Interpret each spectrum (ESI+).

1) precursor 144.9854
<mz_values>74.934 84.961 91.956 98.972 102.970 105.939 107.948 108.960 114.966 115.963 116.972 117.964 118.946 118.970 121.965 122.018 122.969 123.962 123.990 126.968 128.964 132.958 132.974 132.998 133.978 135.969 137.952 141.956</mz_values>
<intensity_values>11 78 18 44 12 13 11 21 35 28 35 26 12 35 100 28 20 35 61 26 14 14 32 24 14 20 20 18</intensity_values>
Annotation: Reads as inorganic or metal-containing ion. RT = 15.0 min

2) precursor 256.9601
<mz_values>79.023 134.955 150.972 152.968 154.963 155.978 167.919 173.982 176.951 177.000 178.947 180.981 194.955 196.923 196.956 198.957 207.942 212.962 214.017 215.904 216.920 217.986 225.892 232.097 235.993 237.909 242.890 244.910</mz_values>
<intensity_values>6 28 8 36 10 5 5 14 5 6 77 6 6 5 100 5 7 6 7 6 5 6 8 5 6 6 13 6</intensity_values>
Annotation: Reads as inorganic or metal-containing ion. RT = 15.0 min

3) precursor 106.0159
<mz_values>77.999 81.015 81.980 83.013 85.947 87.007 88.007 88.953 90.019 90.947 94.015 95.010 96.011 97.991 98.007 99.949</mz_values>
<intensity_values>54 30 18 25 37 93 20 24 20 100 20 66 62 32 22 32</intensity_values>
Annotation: Not annotated. RT = 15.0 min

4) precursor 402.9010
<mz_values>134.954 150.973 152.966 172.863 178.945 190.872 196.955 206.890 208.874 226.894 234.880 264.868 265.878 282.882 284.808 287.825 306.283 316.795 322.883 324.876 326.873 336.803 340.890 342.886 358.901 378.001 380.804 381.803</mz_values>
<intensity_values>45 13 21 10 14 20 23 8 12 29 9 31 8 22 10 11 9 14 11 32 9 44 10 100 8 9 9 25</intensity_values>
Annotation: Reads as inorganic or metal-containing ion. RT = 15.0 min

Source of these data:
Organism: Mus musculus
MS platform: maXis
Health: autism spectrum disorder model
Dataset: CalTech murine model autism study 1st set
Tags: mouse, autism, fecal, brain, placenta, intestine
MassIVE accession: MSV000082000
